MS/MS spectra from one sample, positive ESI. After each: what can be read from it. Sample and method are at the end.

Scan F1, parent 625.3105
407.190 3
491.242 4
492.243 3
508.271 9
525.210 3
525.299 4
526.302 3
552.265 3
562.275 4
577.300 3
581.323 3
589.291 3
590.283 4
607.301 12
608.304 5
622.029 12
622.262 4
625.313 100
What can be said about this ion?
Precursor loses H2O to 607.301, 2 H2O to 589.291, CO2 to 581.323. Retention 3.4 min.

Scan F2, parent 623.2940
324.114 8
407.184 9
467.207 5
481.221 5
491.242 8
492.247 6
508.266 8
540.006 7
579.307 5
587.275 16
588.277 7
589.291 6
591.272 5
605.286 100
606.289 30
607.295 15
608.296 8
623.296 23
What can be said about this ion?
Precursor loses H2O to 605.286, 2 H2O to 587.275. Retention 3.9 min.

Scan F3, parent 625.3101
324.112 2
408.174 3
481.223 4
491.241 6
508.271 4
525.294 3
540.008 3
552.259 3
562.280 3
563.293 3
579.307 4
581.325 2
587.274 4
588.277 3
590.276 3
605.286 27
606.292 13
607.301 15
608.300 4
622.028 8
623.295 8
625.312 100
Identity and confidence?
Precursor loses H2O to 607.301, H2O + NH3 to 590.276, CH2O2 to 579.307. Ranked ion formulas (unconfirmed): C35H43F2N2O6+ 0.59; C34H45N2O9+ 0.34. The first would be C35H42F2N2O6 as [M+H]+. If C35H43F2N2O6+: main product ions: 607.301 C35H41F2N2O5+, 590.276 C35H38F2NO5+, 581.325 C34H43F2N2O4+, 579.307 C34H41F2N2O4+, 562.280 C34H38F2NO4+, 552.259 C32H36F2NO5+. Retention 3.9 min.

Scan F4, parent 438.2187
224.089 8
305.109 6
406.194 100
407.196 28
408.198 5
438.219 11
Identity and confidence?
Precursor loses CH4O to 406.194. Ranked ion formulas (unconfirmed): C25H32N3O2S+ 0.19. Retention 4.6 min.

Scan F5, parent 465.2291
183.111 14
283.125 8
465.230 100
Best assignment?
C20H34N4NaO7+; most likely C20H34N4O7 as [M+Na]+. No structure assigned. This scan alone may not settle the call. Retention 5.2 min.
Chance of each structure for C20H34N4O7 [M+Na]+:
- CC(=O)N(O)CCCCCNC(=O)CCC(=O)N(O)CCCCCN1C(=O)CCC1=O (in silico) 0.18
- none of these 0.82

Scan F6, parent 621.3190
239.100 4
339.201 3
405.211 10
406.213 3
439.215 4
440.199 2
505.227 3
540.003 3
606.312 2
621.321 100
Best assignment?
C27H46N6NaO9+; most likely C27H46N6O9 as [M+Na]+. No structure assigned. This scan alone may not settle the call. Retention 5.6 min.
Chance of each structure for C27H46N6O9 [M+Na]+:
- O=C1C=CC(=O)N(O)CCCCCNC(=O)CCC(=O)N(O)CCCCCNC(=O)CCC(=O)N(O)CCCCCN1 (in silico) 0.13
- none of these 0.87

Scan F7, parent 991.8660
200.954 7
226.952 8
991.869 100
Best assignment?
Reads as siloxane background ion. This scan alone may not settle the call. Retention 13.6 min.

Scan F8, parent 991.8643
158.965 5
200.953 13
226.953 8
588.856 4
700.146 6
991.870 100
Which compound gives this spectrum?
Reads as siloxane background ion. This scan alone may not settle the call. Retention 13.8 min.

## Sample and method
Organism or sample type: Streptomyces
Acquired on: Bruker maXis ESI Quadrupole TOF
Preparation in this study: Strains grown on YPM agar up to 14 days; agar cores extracted with MeOH, SPE (Evolute ABN), C18 UPLC with water/MeOH 0.1% formic acid gradient, Bruker maXis Q-TOF positive ESI, m/z 150-1550.
Study design: Extracts of many Streptomyces strains, mostly insect-associated, were profiled by untargeted LC-MS metabolomics to compare chemical diversity. Each run is a different strain grown on agar, so the design is a strain survey without defined replicate groups.
Material: agar culture extract
Medium: YPM agar
Extract: methanol, solid phase extraction
